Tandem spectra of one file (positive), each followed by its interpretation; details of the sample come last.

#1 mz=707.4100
msms = [(93.0704, 7, "C7H9+"), (95.0859, 11, "C7H11+"), (105.0704, 7, "C8H9+"), (107.0859, 10, "C8H11+"), (109.1015, 8, "C8H13+"), (119.0858, 10, "C9H11+"), (121.1015, 11, "C9H13+"), (133.1030, 9), (145.1013, 7, "C11H13+"), (147.1172, 7, "C11H15+"), (159.1166, 7, "C12H15+"), (173.1325, 8, "C13H17+"), (355.1874, 10, "C20H28NaO4+"), (357.2029, 22, "C20H30NaO4+"), (371.1821, 8, "C20H28NaO5+"), (373.1984, 49, "C20H30NaO5+"), (374.2016, 10), (375.2145, 18, "C20H32NaO5+"), (389.1942, 16, "C20H30NaO6+"), (391.2099, 12, "C20H32NaO6+"), (689.4080, 8), (707.4114, 100, "precursor")]
Interpretation: Likely formula C40H60O9 ([M+Na]+, ion C40H60NaO9+). (p = 0.74). RT 5.2 min.

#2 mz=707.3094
msms = [(87.0454, 23), (95.0865, 5, "C7H11+"), (107.0866, 4), (133.1025, 4), (137.0599, 17, "C8H9O2+"), (145.1029, 4), (147.0457, 10), (147.1182, 4), (155.0701, 100, "C8H11O3+"), (156.0752, 4), (163.0759, 3), (173.0831, 13), (175.0378, 4), (229.0496, 4), (241.1113, 10), (259.1221, 12), (345.1602, 10), (357.2074, 8, "C22H29O4+"), (373.2047, 14), (375.2213, 11), (391.2153, 3), (453.1967, 9, "C19H33O12+")]
Interpretation: Likely formula C32H50O17 ([M+H]+, ion C32H51O17+). Likely class: Carboxylic acids and derivatives. This scan alone may not settle the call. (p = 0.88). RT 4.7 min.
Structure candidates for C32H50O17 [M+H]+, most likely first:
0.17 CC(O)CC(=O)OC(C)CC(=O)OC(C)CC(=O)OC(C)CC(=O)OC(C)CC(=O)OC(C)CC(=O)OC(C)CC(=O)OC(C)CC(=O)O (in silico)
0.04 CCC(O)C(=O)OC(CC)C(=O)OC(CC)C(=O)OC(CC)C(=O)OC(CC)C(=O)OC(CC)C(=O)OC(CC)C(=O)OC(CC)C(=O)O
0.79 none of these

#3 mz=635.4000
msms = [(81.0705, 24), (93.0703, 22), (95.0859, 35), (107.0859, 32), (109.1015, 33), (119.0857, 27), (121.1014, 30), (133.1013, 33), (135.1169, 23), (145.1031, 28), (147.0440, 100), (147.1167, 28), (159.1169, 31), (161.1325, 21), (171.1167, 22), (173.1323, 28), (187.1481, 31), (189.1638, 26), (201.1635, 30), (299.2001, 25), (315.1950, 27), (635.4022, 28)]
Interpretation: Fragments with one fitting formula: 173.1323 C13H17+, 171.1167 C13H15+, 161.1325 C12H17+, 159.1169 C12H15+, 147.1167 C11H15+, 135.1169 C10H15+, 133.1013 C10H13+, 121.1014 C9H13+, 119.0857 C9H11+, 109.1015 C8H13+, 107.0859 C8H11+, 95.0859 C7H11+, 93.0703 C7H9+, 81.0705 C6H9+. RT 5.2 min.

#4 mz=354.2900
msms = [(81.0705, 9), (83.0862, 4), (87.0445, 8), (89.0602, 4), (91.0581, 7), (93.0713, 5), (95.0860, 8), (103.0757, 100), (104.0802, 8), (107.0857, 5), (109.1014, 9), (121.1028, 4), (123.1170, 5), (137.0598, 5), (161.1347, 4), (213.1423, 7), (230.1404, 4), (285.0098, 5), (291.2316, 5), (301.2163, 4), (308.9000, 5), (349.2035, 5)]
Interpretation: Fragments with one fitting formula: 109.1014 C8H13+, 107.0857 C8H11+, 103.0757 C5H11O2+, 95.0860 C7H11+, 87.0445 C4H7O2+, 81.0705 C6H9+. RT 4.9 min.

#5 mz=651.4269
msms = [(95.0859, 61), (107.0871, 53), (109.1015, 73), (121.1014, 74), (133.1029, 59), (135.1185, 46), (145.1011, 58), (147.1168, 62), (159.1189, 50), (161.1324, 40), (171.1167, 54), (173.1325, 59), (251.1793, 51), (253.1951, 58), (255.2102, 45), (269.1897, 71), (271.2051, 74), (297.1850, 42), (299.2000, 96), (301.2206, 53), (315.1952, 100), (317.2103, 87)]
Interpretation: Fragments with one fitting formula: 173.1325 C13H17+, 171.1167 C13H15+, 161.1324 C12H17+, 147.1168 C11H15+, 145.1011 C11H13+, 121.1014 C9H13+, 109.1015 C8H13+, 95.0859 C7H11+. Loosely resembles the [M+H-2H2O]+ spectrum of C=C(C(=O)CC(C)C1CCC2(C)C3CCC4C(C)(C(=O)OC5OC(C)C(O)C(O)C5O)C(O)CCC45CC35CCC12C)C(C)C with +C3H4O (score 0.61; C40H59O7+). RT 5.2 min.

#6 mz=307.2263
msms = [(81.0704, 12, "C6H9+"), (85.1017, 26, "C6H13+"), (89.0602, 100), (95.0859, 16, "C7H11+"), (97.1016, 11, "C7H13+"), (107.0858, 10, "C8H11+"), (109.1014, 13, "C8H13+"), (121.1013, 9, "C9H13+"), (133.0858, 31), (133.1012, 13, "C10H13+"), (135.1168, 21, "C10H15+"), (145.1011, 48, "C11H13+"), (147.1167, 16, "C11H15+"), (151.0964, 74), (187.1479, 12, "C14H19+"), (191.1066, 10, "C12H15O2+"), (233.2262, 15, "C17H29+"), (243.2105, 28, "C18H27+"), (261.2210, 25, "C18H29O+"), (289.2157, 13, "C19H29O2+"), (291.2529, 28), (307.2261, 26, "precursor")]
Interpretation: Likely formula C19H30O3 ([M+H]+, ion C19H31O3+). (p = 0.89). RT 5.2 min.
Structure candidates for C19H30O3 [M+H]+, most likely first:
0.17 Oxandrolone, CC12COC(=O)CC1CCC1C2CCC2(C)C1CCC2(C)O
0.03 CC12CCC3C(CCC4CCCCC43C)C1CC(O)C(=O)O2
0.80 none of these

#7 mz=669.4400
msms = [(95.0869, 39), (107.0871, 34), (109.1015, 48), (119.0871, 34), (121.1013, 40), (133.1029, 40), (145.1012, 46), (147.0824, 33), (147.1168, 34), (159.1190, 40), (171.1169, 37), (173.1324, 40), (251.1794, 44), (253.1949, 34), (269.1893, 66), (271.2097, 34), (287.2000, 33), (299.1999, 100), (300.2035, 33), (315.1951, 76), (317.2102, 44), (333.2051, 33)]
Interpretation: Fragments with one fitting formula: 173.1324 C13H17+, 171.1169 C13H15+, 147.1168 C11H15+, 145.1012 C11H13+, 121.1013 C9H13+, 109.1015 C8H13+. RT 5.1 min.

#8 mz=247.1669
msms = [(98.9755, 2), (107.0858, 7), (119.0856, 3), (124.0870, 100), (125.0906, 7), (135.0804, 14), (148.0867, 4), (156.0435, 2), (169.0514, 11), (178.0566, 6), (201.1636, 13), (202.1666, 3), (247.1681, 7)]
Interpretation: The ion at 124.0870 would be the monomer if this is a proton-bound dimer. Fragments with one fitting formula: 124.0870 C6H10N3+, 107.0858 C8H11+. RT 4.8 min.

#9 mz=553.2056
msms = [(81.0711, 3), (95.0871, 2), (119.0507, 3), (137.0597, 13, "C8H9O2+"), (140.0681, 5), (147.0439, 100, "C9H7O2+"), (148.0492, 10), (151.0411, 2), (167.0336, 17, "C8H7O4+"), (179.0701, 32, "C10H11O3+"), (180.0762, 3), (203.0337, 6, "C11H7O4+"), (203.0729, 2), (221.0444, 6, "C11H9O5+"), (287.0909, 34, "C16H15O5+"), (288.0941, 8), (323.0965, 3), (327.0861, 14, "C18H15O6+"), (328.0896, 4), (447.1437, 5, "C26H23O7+"), (447.3556, 3), (535.2057, 3)]
Interpretation: Best ion formula, uncertain: C30H33O10+. (p = 0.57). RT 4.7 min.

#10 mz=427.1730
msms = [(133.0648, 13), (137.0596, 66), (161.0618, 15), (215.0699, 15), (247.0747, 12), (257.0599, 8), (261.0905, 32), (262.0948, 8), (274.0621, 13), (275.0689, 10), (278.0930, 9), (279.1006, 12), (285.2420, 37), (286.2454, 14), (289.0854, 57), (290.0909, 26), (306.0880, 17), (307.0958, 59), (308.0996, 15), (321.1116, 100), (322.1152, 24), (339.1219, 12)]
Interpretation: Unassigned. RT 4.7 min.

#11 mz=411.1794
msms = [(93.0714, 12), (95.0859, 17, "C7H11+"), (105.0703, 13, "C8H9+"), (107.0860, 13, "C8H11+"), (109.1015, 14, "C8H13+"), (119.0857, 75, "C9H11+"), (133.0648, 37, "C9H9O+"), (135.1168, 13, "C10H15+"), (137.0597, 38, "C8H9O2+"), (145.1011, 12, "C11H13+"), (161.0618, 35), (199.0783, 42), (231.0805, 24, "C17H11O+"), (259.0748, 20), (260.0816, 16), (263.1066, 28, "C18H15O2+"), (276.0785, 12, "C18H12O3+•"), (291.1012, 100, "C19H15O3+"), (292.1056, 32), (323.1275, 98, "C20H19O4+"), (324.1309, 26), (379.1531, 22, "C23H23O5+")]
Interpretation: Likely formula C24H26O6 ([M+H]+, ion C24H27O6+). (p = 0.74). RT 5.1 min.

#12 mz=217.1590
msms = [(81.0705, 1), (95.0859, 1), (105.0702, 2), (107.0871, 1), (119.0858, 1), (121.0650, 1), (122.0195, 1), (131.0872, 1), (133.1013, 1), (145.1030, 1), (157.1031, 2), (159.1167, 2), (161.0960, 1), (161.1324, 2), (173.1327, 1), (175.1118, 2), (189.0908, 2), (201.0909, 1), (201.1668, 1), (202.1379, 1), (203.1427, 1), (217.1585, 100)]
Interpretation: Ion formula C15H21O+; adduct and structure open. RT 4.9 min.

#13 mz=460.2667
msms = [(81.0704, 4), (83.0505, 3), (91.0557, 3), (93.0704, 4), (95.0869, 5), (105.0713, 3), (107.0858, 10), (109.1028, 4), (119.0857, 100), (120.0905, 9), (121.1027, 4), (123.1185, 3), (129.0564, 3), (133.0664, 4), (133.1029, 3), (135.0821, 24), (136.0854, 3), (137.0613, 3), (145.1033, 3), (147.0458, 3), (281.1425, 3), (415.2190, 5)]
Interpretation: Fragments with one fitting formula: 119.0857 C9H11+, 107.0858 C8H11+. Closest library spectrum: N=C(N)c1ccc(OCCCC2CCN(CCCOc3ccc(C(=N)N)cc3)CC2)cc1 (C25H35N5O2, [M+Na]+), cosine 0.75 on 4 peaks; too weak to name it. RT 4.9 min.

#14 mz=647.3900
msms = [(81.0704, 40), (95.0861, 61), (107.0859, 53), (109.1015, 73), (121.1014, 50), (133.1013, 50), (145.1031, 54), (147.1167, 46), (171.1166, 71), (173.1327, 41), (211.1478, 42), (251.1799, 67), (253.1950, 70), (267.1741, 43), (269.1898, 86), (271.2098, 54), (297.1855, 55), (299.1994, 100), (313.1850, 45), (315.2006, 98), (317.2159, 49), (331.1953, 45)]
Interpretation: Fragments with one fitting formula: 173.1327 C13H17+, 171.1166 C13H15+, 147.1167 C11H15+, 133.1013 C10H13+, 121.1014 C9H13+, 109.1015 C8H13+, 107.0859 C8H11+, 95.0861 C7H11+, 81.0704 C6H9+. RT 5.0 min.

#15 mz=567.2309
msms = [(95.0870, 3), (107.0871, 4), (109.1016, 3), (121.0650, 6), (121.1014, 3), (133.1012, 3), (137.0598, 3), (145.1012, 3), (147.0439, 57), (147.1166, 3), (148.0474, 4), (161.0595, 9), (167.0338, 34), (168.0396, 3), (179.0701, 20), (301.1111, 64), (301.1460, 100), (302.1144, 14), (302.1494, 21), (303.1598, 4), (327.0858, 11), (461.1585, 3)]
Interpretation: Fragments with one fitting formula: 121.0650 C8H9O+. Formula candidates: C28H36N2NaO9+ (score 0.11, explains 95%). RT 5.2 min.

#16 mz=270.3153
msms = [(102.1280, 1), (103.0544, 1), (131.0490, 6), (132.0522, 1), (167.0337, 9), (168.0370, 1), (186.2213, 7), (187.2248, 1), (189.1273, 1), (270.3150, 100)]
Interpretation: Best ion formula, uncertain: C18H40N+. RT 4.8 min.

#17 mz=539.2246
msms = [(81.0712, 7), (93.0704, 6, "C7H9+"), (95.0870, 8), (103.0557, 8), (105.0701, 9, "C8H9+"), (107.0859, 7, "C8H11+"), (109.1014, 7, "C8H13+"), (131.0491, 100, "C9H7O+"), (132.0524, 12), (137.0614, 8), (147.0439, 14, "C9H7O2+"), (159.1165, 6, "C12H15+"), (161.0618, 34), (163.0751, 44, "C10H11O2+"), (164.0788, 6), (179.0700, 12, "C10H11O3+"), (185.0572, 16, "C10H10NaO2+"), (223.0645, 6), (270.3150, 25), (299.0607, 10), (300.0616, 9), (301.0587, 12)]
Interpretation: Best ion formula, uncertain: C28H36NaO9+. (p = 0.61). RT 5.1 min.

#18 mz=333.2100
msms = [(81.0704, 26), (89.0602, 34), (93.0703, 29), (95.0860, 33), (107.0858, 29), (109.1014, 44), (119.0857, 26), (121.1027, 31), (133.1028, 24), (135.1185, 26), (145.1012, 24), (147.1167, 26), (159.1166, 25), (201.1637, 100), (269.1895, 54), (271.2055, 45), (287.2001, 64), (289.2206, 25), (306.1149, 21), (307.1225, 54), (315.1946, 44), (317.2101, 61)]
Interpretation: Neutral losses: CO2 to 289.2206. Fragments with one fitting formula: 159.1166 C12H15+, 147.1167 C11H15+, 145.1012 C11H13+, 119.0857 C9H11+, 109.1014 C8H13+, 107.0858 C8H11+, 95.0860 C7H11+, 93.0703 C7H9+, 89.0602 C4H9O2+, 81.0704 C6H9+. Commonly read as 89.0602 (polyethylene glycol unit), though other structures fit. RT 4.8 min.

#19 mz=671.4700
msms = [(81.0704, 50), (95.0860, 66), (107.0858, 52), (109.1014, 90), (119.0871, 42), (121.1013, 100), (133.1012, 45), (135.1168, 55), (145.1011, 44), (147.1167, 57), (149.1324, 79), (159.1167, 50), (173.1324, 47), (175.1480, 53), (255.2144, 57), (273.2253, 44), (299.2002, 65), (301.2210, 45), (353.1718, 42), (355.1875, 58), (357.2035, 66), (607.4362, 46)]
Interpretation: Fragments with one fitting formula: 173.1324 C13H17+, 159.1167 C12H15+, 149.1324 C11H17+, 147.1167 C11H15+, 145.1011 C11H13+, 135.1168 C10H15+, 133.1012 C10H13+, 121.1013 C9H13+, 109.1014 C8H13+, 107.0858 C8H11+, 95.0860 C7H11+, 81.0704 C6H9+. RT 5.3 min.

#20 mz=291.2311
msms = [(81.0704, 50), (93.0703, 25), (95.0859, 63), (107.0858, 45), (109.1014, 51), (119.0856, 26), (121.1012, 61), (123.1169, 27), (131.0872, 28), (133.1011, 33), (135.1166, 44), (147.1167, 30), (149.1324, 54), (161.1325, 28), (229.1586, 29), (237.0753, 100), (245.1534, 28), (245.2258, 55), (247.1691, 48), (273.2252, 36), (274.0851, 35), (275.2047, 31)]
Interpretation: Neutral losses: CH2O2 to 245.2258. Fragments with one fitting formula: 161.1325 C12H17+, 149.1324 C11H17+, 147.1167 C11H15+, 135.1166 C10H15+, 133.1011 C10H13+, 123.1169 C9H15+, 121.1012 C9H13+, 119.0856 C9H11+, 109.1014 C8H13+, 107.0858 C8H11+, 95.0859 C7H11+, 93.0703 C7H9+, 81.0704 C6H9+. RT 4.9 min.

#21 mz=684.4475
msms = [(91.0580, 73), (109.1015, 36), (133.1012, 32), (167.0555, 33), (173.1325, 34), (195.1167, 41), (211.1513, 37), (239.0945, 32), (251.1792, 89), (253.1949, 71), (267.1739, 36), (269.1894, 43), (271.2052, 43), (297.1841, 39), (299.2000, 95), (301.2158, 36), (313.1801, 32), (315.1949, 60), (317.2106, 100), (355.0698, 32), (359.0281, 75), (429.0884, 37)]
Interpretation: Fragments with one fitting formula: 173.1325 C13H17+, 133.1012 C10H13+, 109.1015 C8H13+. RT 5.3 min.

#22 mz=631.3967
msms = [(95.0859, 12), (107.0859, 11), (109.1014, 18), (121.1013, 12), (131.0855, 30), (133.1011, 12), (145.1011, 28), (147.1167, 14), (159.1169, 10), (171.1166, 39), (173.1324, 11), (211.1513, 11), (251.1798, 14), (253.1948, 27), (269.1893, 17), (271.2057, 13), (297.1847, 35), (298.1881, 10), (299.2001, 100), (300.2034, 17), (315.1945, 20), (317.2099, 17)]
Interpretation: Fragments with one fitting formula: 173.1324 C13H17+, 171.1166 C13H15+, 159.1169 C12H15+, 147.1167 C11H15+, 145.1011 C11H13+, 133.1011 C10H13+, 131.0855 C10H11+, 121.1013 C9H13+, 109.1014 C8H13+, 107.0859 C8H11+, 95.0859 C7H11+. RT 5.1 min.

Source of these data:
Study organism: Homo sapiens
Mass spectrometer: Q Exactive
Preparation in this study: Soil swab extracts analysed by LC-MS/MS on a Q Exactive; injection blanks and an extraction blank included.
Health: pre rupture
Material: soil beneath corpse left hip
Treatment: corpse decomposition
Setting: pine forest
Time: 2 days since placement
Project: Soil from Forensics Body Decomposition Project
